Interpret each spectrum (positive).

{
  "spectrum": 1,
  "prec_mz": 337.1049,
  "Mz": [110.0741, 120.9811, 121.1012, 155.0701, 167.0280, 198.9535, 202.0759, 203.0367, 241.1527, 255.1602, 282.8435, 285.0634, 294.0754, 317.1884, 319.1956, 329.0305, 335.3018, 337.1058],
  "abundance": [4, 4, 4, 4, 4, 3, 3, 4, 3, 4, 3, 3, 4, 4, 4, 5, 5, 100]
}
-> Tentative composition C18H18NaO5+. This scan alone may not settle the call. Eluted at 8.9 min.

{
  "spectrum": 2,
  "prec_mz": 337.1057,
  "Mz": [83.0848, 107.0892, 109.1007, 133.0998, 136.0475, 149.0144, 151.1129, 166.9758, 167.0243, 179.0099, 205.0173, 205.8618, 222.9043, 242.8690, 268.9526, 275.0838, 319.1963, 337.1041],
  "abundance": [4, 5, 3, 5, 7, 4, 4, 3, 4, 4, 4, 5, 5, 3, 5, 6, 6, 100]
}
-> Tentative composition C18H18NaO5+. This scan alone may not settle the call. Eluted at 8.9 min.

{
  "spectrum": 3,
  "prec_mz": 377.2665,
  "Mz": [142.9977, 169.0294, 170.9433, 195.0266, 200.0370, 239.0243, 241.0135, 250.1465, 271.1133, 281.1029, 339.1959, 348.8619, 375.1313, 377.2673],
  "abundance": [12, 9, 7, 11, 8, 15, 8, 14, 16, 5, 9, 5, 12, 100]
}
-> Composition C21H38NaO4+; not identified further. Another ion of the same compound would help confirm this. Eluted at 8.9 min.

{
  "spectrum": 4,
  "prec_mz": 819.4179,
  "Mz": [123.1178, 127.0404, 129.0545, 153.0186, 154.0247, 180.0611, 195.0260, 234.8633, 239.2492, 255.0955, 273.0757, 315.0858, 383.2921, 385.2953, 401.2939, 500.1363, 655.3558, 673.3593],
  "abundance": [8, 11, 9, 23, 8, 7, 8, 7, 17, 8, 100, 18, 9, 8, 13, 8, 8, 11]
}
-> C43H63O15+; most likely C43H62O15 as [M+H]+. No structure assigned. (p = 0.71). Eluted at 8.9 min.
Candidates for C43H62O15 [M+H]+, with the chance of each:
  32% CCCCCCCCCCCCCCCC(=O)OCC1OC(Oc2cc(O)c3c(c2)OC(c2ccc(O)cc2)CC3=O)C(OC2OC(C)C(O)C(O)C2O)C(O)C1O
  68% other
Annotated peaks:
  m/z 673.3593 C37H53O11+
  m/z 655.3558 C30H55O15+
  m/z 385.2953 C22H41O5+
  m/z 315.0858 C17H15O6+
  m/z 273.0757 C15H13O5+
  m/z 153.0186 C7H5O4+
  m/z 129.0545 C6H9O3+
  m/z 127.0404 C6H7O3+
  m/z 123.1178 C9H15+

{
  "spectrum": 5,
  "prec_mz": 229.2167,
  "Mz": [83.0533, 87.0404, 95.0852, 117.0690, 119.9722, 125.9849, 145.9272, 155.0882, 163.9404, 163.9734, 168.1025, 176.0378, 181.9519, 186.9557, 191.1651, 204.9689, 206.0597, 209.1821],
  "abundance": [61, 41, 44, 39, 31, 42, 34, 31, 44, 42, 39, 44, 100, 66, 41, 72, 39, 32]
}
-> Tentative composition C14H29O2+. Eluted at 9.0 min.

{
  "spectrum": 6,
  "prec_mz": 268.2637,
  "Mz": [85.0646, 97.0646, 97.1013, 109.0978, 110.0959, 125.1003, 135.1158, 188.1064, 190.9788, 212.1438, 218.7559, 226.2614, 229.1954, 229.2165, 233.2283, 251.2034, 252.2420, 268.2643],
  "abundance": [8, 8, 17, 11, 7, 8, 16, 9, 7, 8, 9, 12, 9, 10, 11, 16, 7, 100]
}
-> Tentative composition C17H34NO+. Eluted at 9.0 min.

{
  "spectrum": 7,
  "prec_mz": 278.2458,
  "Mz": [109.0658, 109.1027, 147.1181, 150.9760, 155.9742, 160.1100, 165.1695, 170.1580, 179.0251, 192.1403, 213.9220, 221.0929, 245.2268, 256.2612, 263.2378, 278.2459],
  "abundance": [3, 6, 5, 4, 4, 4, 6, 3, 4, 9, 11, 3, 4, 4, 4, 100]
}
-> Tentative composition C16H33NNaO+. Another ion of the same compound would help confirm this. Eluted at 9.1 min.

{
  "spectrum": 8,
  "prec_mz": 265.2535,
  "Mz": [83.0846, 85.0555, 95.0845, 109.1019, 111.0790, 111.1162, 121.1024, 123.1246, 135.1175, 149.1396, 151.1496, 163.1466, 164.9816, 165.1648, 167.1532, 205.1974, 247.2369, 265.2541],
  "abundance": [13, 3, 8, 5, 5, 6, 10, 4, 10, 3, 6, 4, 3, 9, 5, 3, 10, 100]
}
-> Composition C18H33O+; not identified further. Eluted at 9.4 min.

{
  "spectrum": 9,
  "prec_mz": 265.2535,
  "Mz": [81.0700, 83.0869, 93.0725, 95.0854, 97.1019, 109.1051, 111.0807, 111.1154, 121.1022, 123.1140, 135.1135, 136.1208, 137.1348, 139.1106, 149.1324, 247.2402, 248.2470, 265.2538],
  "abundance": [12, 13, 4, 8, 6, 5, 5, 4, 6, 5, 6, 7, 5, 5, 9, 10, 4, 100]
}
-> Composition C18H33O+; not identified further. Eluted at 9.4 min.

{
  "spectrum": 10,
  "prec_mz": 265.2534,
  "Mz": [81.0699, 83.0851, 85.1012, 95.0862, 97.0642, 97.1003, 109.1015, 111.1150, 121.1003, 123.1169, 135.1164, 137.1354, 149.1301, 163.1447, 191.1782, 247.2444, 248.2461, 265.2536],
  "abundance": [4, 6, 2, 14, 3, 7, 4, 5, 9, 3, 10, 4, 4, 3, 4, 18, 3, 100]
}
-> Composition C18H33O+; not identified further. This scan alone may not settle the call. Eluted at 9.4 min.

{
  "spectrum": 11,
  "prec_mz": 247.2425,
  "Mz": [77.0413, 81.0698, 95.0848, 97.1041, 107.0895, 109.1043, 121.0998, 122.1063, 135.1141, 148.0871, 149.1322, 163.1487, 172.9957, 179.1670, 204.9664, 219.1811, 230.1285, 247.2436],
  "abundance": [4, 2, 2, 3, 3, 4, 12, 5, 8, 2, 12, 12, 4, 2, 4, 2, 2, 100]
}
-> Composition C18H31+; not identified further. Eluted at 9.4 min.

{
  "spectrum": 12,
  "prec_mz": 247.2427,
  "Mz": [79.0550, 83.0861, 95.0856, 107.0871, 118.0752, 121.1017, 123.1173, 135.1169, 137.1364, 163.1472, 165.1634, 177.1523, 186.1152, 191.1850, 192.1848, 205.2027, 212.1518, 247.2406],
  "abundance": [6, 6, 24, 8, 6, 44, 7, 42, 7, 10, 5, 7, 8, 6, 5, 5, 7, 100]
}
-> Formula candidates: C18H31+ 0.87. Under C18H31+: fragments: 165.1634 C12H21+, 135.1169 C10H15+, 123.1173 C9H15+, 121.1017 C9H13+, 95.0856 C7H11+, 83.0861 C6H11+, 79.0550 C6H7+. Eluted at 9.4 min.

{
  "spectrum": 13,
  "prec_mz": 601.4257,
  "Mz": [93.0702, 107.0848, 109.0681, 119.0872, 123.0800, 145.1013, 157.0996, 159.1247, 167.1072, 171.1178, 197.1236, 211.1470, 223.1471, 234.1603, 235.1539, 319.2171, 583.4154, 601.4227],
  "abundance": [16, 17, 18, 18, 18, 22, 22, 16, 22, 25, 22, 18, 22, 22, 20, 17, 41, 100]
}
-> Mass differences fit H2O to 583.4154. By mass alone: 171.1178 C13H15+, 145.1013 C11H13+, 93.0702 C7H9+. Eluted at 9.5 min.

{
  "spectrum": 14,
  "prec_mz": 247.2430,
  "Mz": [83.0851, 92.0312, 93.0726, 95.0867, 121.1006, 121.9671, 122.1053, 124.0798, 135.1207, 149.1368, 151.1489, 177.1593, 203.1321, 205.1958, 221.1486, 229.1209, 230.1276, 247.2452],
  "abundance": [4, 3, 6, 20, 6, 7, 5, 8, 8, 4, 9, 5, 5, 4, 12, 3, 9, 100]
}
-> Mass differences fit C3H6 to 205.1958. By mass alone: 151.1489 C11H19+, 95.0867 C7H11+, 83.0851 C6H11+. Eluted at 9.6 min.

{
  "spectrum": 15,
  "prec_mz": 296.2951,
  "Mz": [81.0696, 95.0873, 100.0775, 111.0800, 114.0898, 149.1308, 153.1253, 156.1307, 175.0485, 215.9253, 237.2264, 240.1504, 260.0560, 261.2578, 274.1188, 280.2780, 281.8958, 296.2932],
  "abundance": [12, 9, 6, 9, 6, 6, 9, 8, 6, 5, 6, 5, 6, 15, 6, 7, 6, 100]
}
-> Mass differences fit H2O + NH3 to 261.2578. By mass alone: 81.0696 C6H9+. Eluted at 9.9 min.

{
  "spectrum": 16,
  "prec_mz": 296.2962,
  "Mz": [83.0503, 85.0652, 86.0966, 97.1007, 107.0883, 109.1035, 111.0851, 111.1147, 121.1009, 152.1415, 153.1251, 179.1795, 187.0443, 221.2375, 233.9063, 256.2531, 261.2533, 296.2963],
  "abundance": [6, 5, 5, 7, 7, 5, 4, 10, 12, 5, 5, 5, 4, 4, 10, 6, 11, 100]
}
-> Tentative composition C19H38NO+. Eluted at 9.9 min.

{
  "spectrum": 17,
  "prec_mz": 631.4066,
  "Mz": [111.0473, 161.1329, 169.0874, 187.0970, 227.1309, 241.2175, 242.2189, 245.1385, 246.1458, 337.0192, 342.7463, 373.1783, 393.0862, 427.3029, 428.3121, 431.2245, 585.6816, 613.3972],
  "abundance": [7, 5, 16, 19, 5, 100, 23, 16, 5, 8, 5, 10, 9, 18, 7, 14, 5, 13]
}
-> C33H59O11+; most likely C33H58O11 as [M+H]+. No structure assigned. Another ion of the same compound would help confirm this. (p = 0.84). Eluted at 10.0 min.
Annotated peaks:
  m/z 613.3972 C33H57O10+ (H2O lost)
  m/z 245.1385 C12H21O5+
  m/z 241.2175 C15H29O2+
  m/z 187.0970 C9H15O4+
  m/z 169.0874 C9H13O3+
  m/z 161.1329 C12H17+

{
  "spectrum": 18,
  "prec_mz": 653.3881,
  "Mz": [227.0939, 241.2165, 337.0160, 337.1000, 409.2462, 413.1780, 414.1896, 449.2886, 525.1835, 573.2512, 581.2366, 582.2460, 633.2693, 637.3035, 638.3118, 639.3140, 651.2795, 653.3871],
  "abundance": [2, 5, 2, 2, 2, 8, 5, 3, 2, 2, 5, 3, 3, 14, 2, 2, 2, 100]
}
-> Composition C33H58NaO11+; not identified further. This scan alone may not settle the call. Eluted at 10.0 min.

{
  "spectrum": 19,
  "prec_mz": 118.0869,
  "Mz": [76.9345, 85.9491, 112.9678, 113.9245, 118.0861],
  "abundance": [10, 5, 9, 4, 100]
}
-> Tentative composition C5H12NO2+. Eluted at 10.0 min.

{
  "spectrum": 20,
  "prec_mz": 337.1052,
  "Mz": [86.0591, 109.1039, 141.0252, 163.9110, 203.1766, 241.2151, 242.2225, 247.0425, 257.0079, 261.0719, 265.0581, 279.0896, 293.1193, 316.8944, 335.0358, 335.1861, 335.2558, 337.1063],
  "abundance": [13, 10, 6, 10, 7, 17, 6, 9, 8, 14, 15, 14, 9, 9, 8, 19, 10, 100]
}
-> Tentative composition C18H18NaO5+. This scan alone may not settle the call. Eluted at 10.0 min.

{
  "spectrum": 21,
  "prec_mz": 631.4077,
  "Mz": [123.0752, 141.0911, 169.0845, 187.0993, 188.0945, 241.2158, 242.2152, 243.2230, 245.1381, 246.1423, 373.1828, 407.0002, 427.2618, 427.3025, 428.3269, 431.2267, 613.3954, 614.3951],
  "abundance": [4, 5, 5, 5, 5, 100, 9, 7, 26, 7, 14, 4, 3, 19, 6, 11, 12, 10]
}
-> C33H59O11+; most likely C33H58O11 as [M+H]+. No structure assigned. Another ion of the same compound would help confirm this. (p = 0.83). Eluted at 10.0 min.
Annotated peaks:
  m/z 613.3954 C33H57O10+ (H2O lost)
  m/z 431.2267 C21H35O9+
  m/z 245.1381 C12H21O5+
  m/z 241.2158 C15H29O2+
  m/z 141.0911 C8H13O2+

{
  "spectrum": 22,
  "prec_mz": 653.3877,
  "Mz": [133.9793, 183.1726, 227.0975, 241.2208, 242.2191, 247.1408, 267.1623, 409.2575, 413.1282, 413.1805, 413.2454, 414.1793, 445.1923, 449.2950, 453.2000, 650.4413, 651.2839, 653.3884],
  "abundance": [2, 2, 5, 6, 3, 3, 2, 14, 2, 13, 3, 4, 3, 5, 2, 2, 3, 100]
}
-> Composition C33H58NaO11+; not identified further. This scan alone may not settle the call. Eluted at 10.0 min.

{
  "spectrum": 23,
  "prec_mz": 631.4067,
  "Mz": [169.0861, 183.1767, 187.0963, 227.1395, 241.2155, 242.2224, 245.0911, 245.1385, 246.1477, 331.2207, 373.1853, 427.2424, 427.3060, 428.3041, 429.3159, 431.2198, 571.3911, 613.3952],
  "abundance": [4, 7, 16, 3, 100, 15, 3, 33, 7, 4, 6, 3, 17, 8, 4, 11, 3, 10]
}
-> Composition C33H59O11+; not identified further. Another ion of the same compound would help confirm this. Eluted at 10.0 min.

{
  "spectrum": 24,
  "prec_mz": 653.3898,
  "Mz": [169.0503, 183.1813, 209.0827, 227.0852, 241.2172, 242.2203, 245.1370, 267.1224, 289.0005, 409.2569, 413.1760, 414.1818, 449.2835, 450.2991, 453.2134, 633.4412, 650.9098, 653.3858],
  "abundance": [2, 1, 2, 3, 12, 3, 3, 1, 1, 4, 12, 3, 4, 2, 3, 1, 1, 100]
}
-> C33H58NaO11+; most likely C33H58O11 as [M+Na]+. No structure assigned. (p = 0.86). Eluted at 10.0 min.
Annotated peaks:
  m/z 653.3858 C33H58NaO11+ precursor
  m/z 453.2134 C21H34NaO9+
  m/z 409.2569 C21H38NaO6+
  m/z 245.1370 C10H22NaO5+
  m/z 241.2172 C15H29O2+
  m/z 209.0827 C11H13O4+
  m/z 169.0503 C8H9O4+

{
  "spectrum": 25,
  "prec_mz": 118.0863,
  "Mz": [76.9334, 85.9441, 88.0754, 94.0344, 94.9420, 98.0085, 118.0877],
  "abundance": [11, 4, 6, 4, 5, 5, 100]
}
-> Tentative composition C5H12NO2+. Eluted at 10.0 min.

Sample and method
Sample origin: Citrus sinensis
Acquired on: maXis 4G
Preparation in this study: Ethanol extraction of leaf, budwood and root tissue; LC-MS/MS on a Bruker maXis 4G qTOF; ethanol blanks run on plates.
Material: Budwood
Extract: ethanol
Strain: Ruby Red scion
Genotype: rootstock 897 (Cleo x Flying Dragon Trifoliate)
Disease rating: 4
Health: Sick
Setting: orchard grove
Title: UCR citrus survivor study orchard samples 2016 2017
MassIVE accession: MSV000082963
